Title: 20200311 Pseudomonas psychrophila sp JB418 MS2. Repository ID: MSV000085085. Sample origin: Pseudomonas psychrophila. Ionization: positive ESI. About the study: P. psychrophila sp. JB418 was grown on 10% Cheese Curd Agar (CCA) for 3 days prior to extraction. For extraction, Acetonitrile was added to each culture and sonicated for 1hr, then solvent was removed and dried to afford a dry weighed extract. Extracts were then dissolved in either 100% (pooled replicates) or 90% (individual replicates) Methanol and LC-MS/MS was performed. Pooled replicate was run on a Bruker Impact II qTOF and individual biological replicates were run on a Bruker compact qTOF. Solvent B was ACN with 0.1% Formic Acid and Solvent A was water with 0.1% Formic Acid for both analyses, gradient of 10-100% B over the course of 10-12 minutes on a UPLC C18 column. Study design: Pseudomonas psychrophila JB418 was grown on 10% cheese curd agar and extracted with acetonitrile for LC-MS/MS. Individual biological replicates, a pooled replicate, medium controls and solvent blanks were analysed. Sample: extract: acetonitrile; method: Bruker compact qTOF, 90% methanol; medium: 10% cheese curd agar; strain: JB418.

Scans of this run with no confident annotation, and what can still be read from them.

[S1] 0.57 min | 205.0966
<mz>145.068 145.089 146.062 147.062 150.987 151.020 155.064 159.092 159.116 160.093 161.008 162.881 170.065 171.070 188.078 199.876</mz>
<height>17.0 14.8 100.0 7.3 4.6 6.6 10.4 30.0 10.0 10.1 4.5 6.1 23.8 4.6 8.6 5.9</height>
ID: C11H13N2O2+; most likely C11H12N2O2 as [M+H]+. No structure assigned. Much of the strong signal is not assigned to this ion.

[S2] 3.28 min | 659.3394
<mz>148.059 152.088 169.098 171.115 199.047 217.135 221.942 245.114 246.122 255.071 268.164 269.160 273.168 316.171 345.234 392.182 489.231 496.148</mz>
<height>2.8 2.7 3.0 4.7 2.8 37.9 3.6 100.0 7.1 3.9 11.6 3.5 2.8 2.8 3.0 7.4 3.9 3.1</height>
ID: Assigned ions: 392.182 C19H26N3O6+, 268.164 C13H22N3O3+, 217.135 C13H17N2O+. Likely CC(NC(=O)C(N)C(C)C)C(=O)N1CCCC1C(=O)NC(Cc1ccccc1)C(=O)N1CCCC1C(=O)NC(CCC(=O)O)C(=O)O or a close isomer (C32H46N6O9, [M+H]+). Likely class: Carboxylic acids and derivatives.
Possible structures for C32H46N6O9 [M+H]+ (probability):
CC(NC(=O)C(N)C(C)C)C(=O)N1CCCC1C(=O)NC(Cc1ccccc1)C(=O)N1CCCC1C(=O)NC(CCC(=O)O)C(=O)O 0.75
not listed 0.25

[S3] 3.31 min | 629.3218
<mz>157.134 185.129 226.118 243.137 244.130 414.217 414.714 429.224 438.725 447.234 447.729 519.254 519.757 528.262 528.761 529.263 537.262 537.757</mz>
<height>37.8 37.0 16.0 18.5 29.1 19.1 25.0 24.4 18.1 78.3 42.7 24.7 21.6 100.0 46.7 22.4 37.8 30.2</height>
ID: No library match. No formula scored well. Low-mass fragments fit 157.134 C8H17N2O+.

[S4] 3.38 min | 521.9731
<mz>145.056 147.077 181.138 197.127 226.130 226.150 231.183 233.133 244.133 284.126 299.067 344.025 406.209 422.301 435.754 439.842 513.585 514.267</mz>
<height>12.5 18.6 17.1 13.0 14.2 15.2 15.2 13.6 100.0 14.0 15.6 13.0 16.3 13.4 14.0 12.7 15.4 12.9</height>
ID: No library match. No formula scored well.

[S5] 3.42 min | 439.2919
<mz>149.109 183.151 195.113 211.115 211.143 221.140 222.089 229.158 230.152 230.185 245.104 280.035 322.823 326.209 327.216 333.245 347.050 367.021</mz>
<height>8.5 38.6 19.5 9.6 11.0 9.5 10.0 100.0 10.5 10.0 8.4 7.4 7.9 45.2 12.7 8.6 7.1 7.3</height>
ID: Peaks explained: 230.185 C11H24N3O2+, 229.158 C16H21O+, 211.143 C11H19N2O2+, 195.113 C10H15N2O2+. Best ion formula, uncertain: C22H39N4O5+.

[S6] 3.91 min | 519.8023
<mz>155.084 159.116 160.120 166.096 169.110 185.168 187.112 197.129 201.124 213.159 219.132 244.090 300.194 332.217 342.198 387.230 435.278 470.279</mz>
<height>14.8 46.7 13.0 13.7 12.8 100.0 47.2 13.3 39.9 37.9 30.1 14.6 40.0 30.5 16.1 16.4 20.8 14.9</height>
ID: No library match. No formula scored well. Low-mass fragments fit 159.116 C12H15+.

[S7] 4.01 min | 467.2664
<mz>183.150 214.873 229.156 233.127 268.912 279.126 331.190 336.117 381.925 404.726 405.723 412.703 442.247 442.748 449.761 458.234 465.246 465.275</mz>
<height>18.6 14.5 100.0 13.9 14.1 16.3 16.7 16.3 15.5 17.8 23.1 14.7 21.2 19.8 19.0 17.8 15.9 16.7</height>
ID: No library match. Candidate ion formulas, none certain: C26H35N4O4+ (score 0.16, explains 34%).

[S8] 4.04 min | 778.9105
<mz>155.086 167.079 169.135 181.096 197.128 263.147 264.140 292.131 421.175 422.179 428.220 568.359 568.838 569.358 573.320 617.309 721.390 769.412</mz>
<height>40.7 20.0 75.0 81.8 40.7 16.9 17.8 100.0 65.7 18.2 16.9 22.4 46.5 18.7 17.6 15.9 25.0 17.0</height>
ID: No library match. No formula scored well. Low-mass fragments fit 155.086 C12H11+.

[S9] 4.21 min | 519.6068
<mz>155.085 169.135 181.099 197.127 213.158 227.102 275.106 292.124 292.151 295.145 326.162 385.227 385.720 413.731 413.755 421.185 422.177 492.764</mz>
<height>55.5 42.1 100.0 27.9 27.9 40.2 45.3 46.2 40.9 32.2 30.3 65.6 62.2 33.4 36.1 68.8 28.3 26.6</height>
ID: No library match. No formula scored well. Low-mass fragments fit 155.085 C12H11+.

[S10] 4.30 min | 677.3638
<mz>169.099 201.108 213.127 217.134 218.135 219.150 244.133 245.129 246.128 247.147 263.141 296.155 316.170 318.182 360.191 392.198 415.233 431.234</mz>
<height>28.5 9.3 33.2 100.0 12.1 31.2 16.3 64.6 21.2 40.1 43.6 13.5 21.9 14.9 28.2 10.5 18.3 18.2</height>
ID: Main product ions: 360.191 C19H26N3O4+, 247.147 C19H19+, 245.129 C14H17N2O2+, 219.150 C13H19N2O+, 217.134 C13H17N2O+, 213.127 C15H17O+. Likely CC(NC(=O)C(NC(=O)C(N)Cc1ccccc1)C(C)C)C(=O)N1CCCC1C(=O)NC(Cc1ccccc1)C(=O)N1CCCC1C(=O)O or a close isomer (C36H48N6O7, [M+H]+). Likely class: Polypeptides.
Possible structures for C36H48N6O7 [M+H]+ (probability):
CC(NC(=O)C(NC(=O)C(N)Cc1ccccc1)C(C)C)C(=O)N1CCCC1C(=O)NC(Cc1ccccc1)C(=O)N1CCCC1C(=O)O 0.71
not listed 0.29

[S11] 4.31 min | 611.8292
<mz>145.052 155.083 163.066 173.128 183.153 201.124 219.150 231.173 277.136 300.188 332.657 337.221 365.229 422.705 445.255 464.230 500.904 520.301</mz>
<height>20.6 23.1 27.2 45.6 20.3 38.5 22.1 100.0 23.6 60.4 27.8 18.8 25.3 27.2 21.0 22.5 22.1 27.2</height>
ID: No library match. No formula scored well.

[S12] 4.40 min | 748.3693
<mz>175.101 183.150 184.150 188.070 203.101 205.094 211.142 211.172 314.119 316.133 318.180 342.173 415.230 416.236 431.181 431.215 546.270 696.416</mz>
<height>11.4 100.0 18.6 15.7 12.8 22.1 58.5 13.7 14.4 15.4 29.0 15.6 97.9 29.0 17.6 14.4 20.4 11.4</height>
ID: Peaks explained: 318.180 C17H24N3O3+, 183.150 C10H19N2O+. Best ion formula, uncertain: C35H54N7O9S+.
Possible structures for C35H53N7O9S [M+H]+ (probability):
CSCCC(NC(=O)C(NC(=O)C(N)C(C)O)C(C)O)C(=O)N1CCCC1C(=O)NC(CC(C)C)C(=O)NC(Cc1c[nH]c2ccccc12)C(=O)O 0.32
not listed 0.68

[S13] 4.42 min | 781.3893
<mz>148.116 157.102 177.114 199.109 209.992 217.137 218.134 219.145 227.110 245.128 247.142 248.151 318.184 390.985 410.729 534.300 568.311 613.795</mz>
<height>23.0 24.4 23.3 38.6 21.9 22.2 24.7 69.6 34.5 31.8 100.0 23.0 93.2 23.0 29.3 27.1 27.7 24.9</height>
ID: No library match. No formula scored well. Low-mass fragments fit 157.102 C12H13+.

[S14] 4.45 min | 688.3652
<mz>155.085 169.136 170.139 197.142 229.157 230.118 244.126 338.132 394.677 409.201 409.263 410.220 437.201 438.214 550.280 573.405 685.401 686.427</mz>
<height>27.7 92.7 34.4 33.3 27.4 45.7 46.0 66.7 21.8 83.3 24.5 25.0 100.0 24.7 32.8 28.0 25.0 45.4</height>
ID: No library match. No formula scored well. Low-mass fragments fit 155.085 C12H11+.

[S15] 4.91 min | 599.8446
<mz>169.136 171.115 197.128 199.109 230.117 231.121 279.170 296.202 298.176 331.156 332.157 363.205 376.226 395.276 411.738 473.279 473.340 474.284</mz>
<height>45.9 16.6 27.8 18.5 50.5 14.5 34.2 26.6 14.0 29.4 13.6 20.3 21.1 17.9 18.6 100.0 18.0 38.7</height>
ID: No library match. No formula scored well.

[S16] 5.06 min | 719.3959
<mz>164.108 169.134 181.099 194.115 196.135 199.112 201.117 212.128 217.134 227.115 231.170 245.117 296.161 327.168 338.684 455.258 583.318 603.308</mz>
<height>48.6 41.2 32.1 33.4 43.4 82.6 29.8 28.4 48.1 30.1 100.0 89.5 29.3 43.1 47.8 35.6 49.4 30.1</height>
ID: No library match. No formula scored well. Low-mass fragments fit 169.134 C9H17N2O+, 164.108 C10H14NO+.

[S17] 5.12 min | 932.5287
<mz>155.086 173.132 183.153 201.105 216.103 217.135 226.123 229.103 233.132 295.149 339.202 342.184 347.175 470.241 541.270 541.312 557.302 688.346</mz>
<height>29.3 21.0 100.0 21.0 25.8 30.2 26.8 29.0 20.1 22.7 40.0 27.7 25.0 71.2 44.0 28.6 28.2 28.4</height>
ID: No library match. No formula scored well. Low-mass fragments fit 173.132 C13H17+, 155.086 C12H11+.

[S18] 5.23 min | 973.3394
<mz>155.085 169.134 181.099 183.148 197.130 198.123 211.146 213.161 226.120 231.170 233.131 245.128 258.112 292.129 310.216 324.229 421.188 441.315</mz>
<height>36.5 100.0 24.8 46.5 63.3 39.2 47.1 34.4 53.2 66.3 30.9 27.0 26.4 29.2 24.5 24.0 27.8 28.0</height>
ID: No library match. No formula scored well. Low-mass fragments fit 169.134 C9H17N2O+, 155.085 C12H11+.

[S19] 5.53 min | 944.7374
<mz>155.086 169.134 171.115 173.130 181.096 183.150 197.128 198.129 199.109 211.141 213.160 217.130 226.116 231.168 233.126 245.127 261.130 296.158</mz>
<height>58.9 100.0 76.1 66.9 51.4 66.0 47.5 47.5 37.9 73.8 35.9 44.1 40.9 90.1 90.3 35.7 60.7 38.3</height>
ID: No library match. No formula scored well. Low-mass fragments fit 169.134 C9H17N2O+, 155.086 C12H11+.

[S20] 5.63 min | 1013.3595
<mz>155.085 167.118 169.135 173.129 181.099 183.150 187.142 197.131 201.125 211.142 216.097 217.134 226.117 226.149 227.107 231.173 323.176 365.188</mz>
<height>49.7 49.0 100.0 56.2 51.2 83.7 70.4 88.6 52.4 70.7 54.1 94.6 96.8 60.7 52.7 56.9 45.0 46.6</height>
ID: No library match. No formula scored well. Low-mass fragments fit 169.135 C9H17N2O+.

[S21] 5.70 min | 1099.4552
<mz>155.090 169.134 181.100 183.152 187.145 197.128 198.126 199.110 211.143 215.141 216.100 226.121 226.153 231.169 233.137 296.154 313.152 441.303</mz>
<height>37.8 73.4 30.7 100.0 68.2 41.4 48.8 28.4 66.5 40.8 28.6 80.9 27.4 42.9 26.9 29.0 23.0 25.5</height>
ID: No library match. No formula scored well. Low-mass fragments fit 169.134 C9H17N2O+.

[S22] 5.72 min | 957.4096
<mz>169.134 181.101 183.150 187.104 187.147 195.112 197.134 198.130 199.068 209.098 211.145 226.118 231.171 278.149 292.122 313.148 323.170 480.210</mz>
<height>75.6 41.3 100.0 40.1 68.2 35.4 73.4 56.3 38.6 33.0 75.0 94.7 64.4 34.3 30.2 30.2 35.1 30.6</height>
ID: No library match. No formula scored well. Low-mass fragments fit 169.134 C9H17N2O+.

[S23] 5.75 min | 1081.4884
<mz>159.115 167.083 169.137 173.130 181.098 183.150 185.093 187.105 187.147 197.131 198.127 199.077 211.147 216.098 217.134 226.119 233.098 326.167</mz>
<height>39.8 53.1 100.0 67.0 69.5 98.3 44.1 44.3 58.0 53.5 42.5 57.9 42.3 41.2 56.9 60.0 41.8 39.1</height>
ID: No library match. No formula scored well.

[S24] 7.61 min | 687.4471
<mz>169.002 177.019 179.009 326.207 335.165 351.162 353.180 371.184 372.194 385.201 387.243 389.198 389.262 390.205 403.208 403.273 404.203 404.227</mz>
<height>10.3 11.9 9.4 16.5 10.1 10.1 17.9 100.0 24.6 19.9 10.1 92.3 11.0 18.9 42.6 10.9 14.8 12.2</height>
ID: Peaks explained: 389.198 C22H29O6+, 385.201 C23H29O5+, 371.184 C22H27O5+, 353.180 C15H29O9+. Best ion formula, uncertain: C40H63O9+.
Possible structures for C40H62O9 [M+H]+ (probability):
CCCCCCCCCCCC(=O)OC12CC(C)C34C=C(C)C(OC(=O)C(C)C(C)C)C3(O)C(O)C(COC(C)=O)=CC(C4=O)C1C2(C)C 0.29
not listed 0.71

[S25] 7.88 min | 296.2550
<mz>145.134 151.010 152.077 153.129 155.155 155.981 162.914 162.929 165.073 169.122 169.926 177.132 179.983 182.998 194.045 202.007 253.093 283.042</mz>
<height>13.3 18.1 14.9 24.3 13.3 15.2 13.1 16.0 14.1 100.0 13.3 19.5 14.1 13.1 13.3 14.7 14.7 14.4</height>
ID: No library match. No formula scored well.
